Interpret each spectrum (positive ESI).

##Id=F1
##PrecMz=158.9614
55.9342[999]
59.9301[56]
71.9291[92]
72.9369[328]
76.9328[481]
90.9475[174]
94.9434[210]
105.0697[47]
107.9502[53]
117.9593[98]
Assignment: Reads as inorganic or metal-containing ion. Observed at 10.4 min.

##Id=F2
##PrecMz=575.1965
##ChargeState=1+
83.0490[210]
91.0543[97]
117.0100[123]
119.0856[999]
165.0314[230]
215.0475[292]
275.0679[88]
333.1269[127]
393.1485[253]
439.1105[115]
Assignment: Small ions: 119.0856 C9H11+, 91.0543 C7H7+, 83.0490 C5H7O+. Observed at 10.4 min.

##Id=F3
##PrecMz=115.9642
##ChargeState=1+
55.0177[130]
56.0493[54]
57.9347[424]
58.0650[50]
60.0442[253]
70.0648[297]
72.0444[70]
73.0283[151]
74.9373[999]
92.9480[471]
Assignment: Likely nickel adduct ion: NiC2H4NO+. Observed at 10.7 min.

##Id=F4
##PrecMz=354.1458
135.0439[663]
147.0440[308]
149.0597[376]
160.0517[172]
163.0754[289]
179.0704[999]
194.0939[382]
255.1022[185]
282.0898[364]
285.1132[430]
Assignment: Ranked ion formulas (unconfirmed): C16H21FN3O5+, score 0.85. The first would be C16H20FN3O5 as [M+H]+. Assuming C16H21FN3O5+: fragment formulas: 285.1132 C14H18FO5+, 255.1022 C13H16FO4+, 194.0939 C6H13FN3O3+, 160.0517 C5H7FN3O2+, 135.0439 C8H7O2+. Observed at 10.6 min.

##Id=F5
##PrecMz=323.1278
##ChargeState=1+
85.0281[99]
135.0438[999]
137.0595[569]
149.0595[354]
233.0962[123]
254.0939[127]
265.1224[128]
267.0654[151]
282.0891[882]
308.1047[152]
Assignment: [M+H-H2O]+ of C20H20O5; best candidate, uncertain: Burchellin, C=CCC12C=C(OC)C(=O)C=C1OC(c1ccc3c(c1)OCO3)C2C. Observed at 10.6 min.
Peaks: 308.1047 C19H16O4+•; 282.0891 C17H14O4+•; 267.0654 C16H11O4+ (loss of C4H8); 265.1224 C18H17O2+ (loss of C2H2O2); 254.0939 C16H14O3+•; 233.0962 C17H13O+ (loss of C3H6O3); 149.0595 C9H9O2+; 137.0595 C8H9O2+; 135.0438 C8H7O2+; 85.0281 C4H5O2+
Structure candidates for C20H20O5 [M+H-H2O]+, most likely first: Burchellin, C=CCC12C=C(OC)C(=O)C=C1OC(c1ccc3c(c1)OCO3)C2C (0.53); not listed (0.47)

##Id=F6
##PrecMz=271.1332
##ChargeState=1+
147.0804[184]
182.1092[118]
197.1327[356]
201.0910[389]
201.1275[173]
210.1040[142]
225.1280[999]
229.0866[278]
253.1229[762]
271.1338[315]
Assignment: Likely formula C17H18O3 ([M+H]+, ion C17H19O3+). Observed at 10.4 min.
Peaks: 271.1338 C17H19O3+ precursor; 225.1280 C16H17O+ (loss of CH2O2); 210.1040 C15H14O+•; 201.1275 C14H17O+ (loss of C3H2O2); 201.0910 C13H13O2+ (loss of C4H6O); 197.1327 C15H17+ (loss of C2H2O3); 182.1092 C14H14+•; 147.0804 C10H11O+

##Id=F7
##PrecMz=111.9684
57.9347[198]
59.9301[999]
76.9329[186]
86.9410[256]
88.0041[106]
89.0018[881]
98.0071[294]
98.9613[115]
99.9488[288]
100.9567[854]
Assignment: Reads as inorganic or metal-containing ion. Observed at 10.4 min.

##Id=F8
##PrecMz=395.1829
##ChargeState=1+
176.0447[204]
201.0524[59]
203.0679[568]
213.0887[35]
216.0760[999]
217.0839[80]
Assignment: [M+Na]+ of C22H28O5; best candidate, uncertain: C=CCc1cc(OC)c(OC(C)Cc2ccc(OC)c(OC)c2)c(OC)c1. Observed at 10.8 min.
Peaks: 217.0839 C11H14NaO3+; 216.0760 C11H13NaO3+•; 203.0679 C10H12NaO3+; 201.0524 C10H10NaO3+; 176.0447 C8H9NaO3+•
Structure candidates for C22H28O5 [M+Na]+, most likely first: C=CCc1cc(OC)c(OC(C)Cc2ccc(OC)c(OC)c2)c(OC)c1 (0.55); not listed (0.45)

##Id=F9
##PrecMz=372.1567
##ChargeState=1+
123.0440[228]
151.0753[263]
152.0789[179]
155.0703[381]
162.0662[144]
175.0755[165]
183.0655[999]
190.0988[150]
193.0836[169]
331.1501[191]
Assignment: Small ions: 155.0703 C8H11O3+, 151.0753 C9H11O2+, 123.0440 C7H7O2+. Observed at 10.5 min.

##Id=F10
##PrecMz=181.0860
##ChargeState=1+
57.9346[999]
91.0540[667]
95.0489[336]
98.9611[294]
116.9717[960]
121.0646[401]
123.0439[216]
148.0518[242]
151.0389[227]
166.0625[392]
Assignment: The ion is C10H13O3+. Observed at 10.6 min.
Peaks: 166.0625 C9H10O3+•; 151.0389 C8H7O3+ (loss of C2H6); 148.0518 C9H8O2+•; 123.0439 C7H7O2+ (loss of C3H6O); 121.0646 C8H9O+ (loss of C2H4O2); 95.0489 C6H7O+ (loss of C4H6O2); 91.0540 C7H7+ (loss of C3H6O3)

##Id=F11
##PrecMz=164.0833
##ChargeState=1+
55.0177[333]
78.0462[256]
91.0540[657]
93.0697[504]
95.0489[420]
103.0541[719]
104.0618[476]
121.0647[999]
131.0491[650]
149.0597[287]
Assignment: Neutral losses: C2H4O2 to 104.0618. Small ions: 121.0647 C8H9O+, 103.0541 C8H7+, 95.0489 C6H7O+, 93.0697 C7H9+, 91.0540 C7H7+, 55.0177 C3H3O+. Often a marker: 91.0540 (benzyl or tropylium); isomers are possible. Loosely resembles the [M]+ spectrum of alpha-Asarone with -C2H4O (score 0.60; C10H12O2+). Observed at 10.8 min.

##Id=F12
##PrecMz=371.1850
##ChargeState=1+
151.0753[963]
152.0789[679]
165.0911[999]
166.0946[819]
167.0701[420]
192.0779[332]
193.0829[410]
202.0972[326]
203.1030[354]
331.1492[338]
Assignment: Tentative composition C22H27O5+. Some main peaks are unassigned, so the spectrum may be mixed. Observed at 10.6 min.

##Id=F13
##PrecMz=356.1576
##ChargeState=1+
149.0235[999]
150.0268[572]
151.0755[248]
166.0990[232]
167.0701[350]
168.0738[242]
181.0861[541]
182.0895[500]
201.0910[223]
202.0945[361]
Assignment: The ion is C21H23O5+. What was isolated is the M+1 isotope of that ion. Observed at 10.5 min.

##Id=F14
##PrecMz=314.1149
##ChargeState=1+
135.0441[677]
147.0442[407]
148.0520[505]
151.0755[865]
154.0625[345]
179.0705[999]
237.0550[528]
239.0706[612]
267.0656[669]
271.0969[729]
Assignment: Ranked ion formulas (unconfirmed): C14H21NO5P+, score 0.65. The first would be C14H20NO5P as [M+H]+. Assuming C14H21NO5P+: fragment formulas: 154.0625 C4H13NO3P+, 151.0755 C9H11O2+, 147.0442 C9H7O2+, 135.0441 C8H7O2+. Observed at 10.6 min.

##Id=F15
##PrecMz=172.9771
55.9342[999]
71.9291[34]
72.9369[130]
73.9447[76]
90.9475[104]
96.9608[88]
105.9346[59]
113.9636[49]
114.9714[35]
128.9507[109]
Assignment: Reads as inorganic or metal-containing ion. Observed at 10.8 min.

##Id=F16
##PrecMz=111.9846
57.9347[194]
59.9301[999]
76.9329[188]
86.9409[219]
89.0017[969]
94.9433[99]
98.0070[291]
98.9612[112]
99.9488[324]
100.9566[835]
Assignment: Reads as inorganic or metal-containing ion. Observed at 10.7 min.

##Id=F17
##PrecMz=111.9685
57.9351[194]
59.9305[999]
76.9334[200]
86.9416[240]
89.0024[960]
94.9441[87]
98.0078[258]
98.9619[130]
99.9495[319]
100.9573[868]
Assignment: Reads as inorganic or metal-containing ion. Observed at 10.7 min.

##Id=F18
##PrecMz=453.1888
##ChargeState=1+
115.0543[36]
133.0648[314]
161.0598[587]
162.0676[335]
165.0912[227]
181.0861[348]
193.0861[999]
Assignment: Likely C=CCc1cc(OC)c(OC(C)C(OC(C)=O)c2ccc(OC)c(OC)c2)c(OC)c1 or a close isomer (C24H30O7, [M+Na]+). Observed at 10.5 min.
Peaks: 193.0861 C11H13O3+; 181.0861 C10H13O3+; 165.0912 C10H13O2+; 162.0676 C10H10O2+•; 161.0598 C10H9O2+; 133.0648 C9H9O+
Structure candidates for C24H30O7 [M+Na]+, most likely first: C=CCc1cc(OC)c(OC(C)C(OC(C)=O)c2ccc(OC)c(OC)c2)c(OC)c1 (0.06); C=CCc1ccc(OC)c(OC(C)C(OC(C)=O)c2ccc(OC)c(OC)c2)c1OC (0.06); C=CCc1cc(OC)c(OC)cc1OC(C)C(OC(C)=O)c1ccc(OC)c(OC)c1 (0.05); not listed (0.83)

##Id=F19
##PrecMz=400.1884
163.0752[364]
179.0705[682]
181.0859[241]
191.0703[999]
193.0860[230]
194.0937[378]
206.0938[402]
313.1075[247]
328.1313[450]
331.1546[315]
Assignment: Unassigned. Observed at 10.7 min.

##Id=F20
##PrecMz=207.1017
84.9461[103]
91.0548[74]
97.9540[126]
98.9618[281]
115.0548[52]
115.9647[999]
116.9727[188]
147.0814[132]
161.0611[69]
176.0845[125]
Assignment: The ion is C12H15O3+. This ion alone may not settle the call. Some main peaks are unassigned, so the spectrum may be mixed. Observed at 10.6 min.

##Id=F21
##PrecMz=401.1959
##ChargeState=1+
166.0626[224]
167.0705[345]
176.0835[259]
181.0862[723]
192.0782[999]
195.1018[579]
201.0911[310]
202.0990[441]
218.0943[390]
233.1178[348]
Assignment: Likely formula C23H28O6 ([M+H]+, ion C23H29O6+). Observed at 10.7 min.
Peaks: 233.1178 C14H17O3+; 218.0943 C13H14O3+•; 202.0990 C13H14O2+•; 201.0911 C13H13O2+; 195.1018 C11H15O3+; 192.0782 C11H12O3+•; 181.0862 C10H13O3+; 176.0835 C11H12O2+•; 167.0705 C9H11O3+; 166.0626 C9H10O3+•

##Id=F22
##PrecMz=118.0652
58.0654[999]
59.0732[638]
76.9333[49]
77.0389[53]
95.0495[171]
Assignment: The ion is C8H8N+. Observed at 10.7 min.

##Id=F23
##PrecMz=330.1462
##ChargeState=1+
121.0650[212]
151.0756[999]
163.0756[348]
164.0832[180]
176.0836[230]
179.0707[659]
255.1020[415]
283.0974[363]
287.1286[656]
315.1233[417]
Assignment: Small ions: 151.0756 C9H11O2+, 121.0650 C8H9O+. Observed at 10.5 min.

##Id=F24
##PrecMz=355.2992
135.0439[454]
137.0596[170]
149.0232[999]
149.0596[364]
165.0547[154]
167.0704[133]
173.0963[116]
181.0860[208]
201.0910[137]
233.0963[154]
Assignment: Small ions: 137.0596 C8H9O2+. Observed at 10.6 min.

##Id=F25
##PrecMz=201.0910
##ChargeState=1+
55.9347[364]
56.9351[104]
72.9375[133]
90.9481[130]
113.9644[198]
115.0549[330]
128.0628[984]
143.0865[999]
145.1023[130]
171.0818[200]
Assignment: The ion is C13H13O2+. A better scan would help confirm this. Observed at 10.6 min.

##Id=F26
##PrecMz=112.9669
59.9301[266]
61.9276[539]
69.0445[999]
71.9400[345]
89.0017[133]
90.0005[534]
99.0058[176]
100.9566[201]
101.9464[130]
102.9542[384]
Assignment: Reads as inorganic or metal-containing ion. Observed at 10.8 min.

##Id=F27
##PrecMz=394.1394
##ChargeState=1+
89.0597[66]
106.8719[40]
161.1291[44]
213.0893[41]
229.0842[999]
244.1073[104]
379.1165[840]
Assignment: Small ions: 89.0597 C4H9O2+. Ranked ion formulas (unconfirmed): C21H20N3O5+, score 0.55. The first would be C21H19N3O5 as [M+H]+. Observed at 10.5 min.

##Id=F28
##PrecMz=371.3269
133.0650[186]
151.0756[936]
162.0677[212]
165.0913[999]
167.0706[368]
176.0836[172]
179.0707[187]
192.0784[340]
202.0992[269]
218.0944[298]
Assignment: The ion is C21H43N2O3+. A better scan would help confirm this. Observed at 10.5 min.
Peaks: 167.0706 C9H11O3+; 165.0913 C10H13O2+; 151.0756 C9H11O2+; 133.0650 C9H9O+

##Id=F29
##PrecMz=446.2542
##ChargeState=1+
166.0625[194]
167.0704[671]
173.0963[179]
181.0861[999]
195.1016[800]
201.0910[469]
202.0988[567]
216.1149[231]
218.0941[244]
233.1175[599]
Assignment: Tentative composition C25H36NO6+. Observed at 10.8 min.
Peaks: 233.1175 C14H17O3+; 218.0941 C13H14O3+•; 216.1149 C14H16O2+•; 202.0988 C13H14O2+•; 201.0910 C13H13O2+; 195.1016 C11H15O3+; 181.0861 C10H13O3+; 173.0963 C12H13O+; 167.0704 C9H11O3+; 166.0625 C9H10O3+•

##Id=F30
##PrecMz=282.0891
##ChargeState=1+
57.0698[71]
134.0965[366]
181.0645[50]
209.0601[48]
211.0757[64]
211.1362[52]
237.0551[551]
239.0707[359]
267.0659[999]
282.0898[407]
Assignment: Small ions: 134.0965 C9H12N+, 57.0698 C4H9+. Ranked ion formulas (unconfirmed): C14H17ClNO3+, score 0.30. Observed at 10.6 min.

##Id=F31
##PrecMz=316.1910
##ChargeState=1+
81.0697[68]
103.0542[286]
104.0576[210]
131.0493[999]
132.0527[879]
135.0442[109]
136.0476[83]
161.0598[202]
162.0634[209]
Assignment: Tentative composition C19H26NO3+. Observed at 10.7 min.
Peaks: 161.0598 C10H9O2+; 135.0442 C8H7O2+; 131.0493 C9H7O+; 103.0542 C8H7+; 81.0697 C6H9+

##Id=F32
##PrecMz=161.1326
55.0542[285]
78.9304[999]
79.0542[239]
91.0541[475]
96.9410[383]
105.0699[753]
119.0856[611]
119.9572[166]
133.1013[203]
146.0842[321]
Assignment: Tentative composition C12H17+. Observed at 10.4 min.
Peaks: 133.1013 C10H13+ (loss of C2H4); 119.0856 C9H11+ (loss of C3H6); 105.0699 C8H9+ (loss of C4H8); 91.0541 C7H7+ (loss of C5H10); 79.0542 C6H7+ (loss of C6H10); 55.0542 C4H7+
Structure candidates for C12H18O [M+H-H2O]+, most likely first: 1-ethenyl-2-methyl-5-prop-1-en-2-ylcyclohex-2-en-1-ol, C=CC1(O)CC(C(=C)C)CC=C1C (0.09); CC1(C)C2CC=C(C3(O)CC3)C1C2 (0.09); 3-(6,6-dimethyl-2-bicyclo[3.1.1]hept-2-enyl)prop-2-en-1-ol, CC1(C)C2CC=C(C=CCO)C1C2 (0.03); not listed (0.79)

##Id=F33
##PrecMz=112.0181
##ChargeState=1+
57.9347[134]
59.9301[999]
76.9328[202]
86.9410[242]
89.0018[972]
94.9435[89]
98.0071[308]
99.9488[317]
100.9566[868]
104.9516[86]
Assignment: Reads as inorganic or metal-containing ion. Observed at 10.7 min.

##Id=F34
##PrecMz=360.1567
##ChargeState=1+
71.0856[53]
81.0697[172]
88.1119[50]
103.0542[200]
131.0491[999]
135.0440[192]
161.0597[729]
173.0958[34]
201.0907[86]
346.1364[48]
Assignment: Small ions: 103.0542 C8H7+, 88.1119 C5H14N+, 81.0697 C6H9+, 71.0856 C5H11+. Observed at 10.7 min.

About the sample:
Organism or sample type: Piper
MS platform: Orbitrap ID-X
Preparation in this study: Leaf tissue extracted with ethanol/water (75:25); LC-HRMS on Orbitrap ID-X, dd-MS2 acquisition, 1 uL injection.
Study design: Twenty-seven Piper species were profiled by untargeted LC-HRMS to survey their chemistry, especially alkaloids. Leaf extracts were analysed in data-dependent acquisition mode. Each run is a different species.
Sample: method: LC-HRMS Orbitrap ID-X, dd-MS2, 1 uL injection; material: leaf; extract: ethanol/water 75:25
Project: Piper Plants LC-HRMS Screening
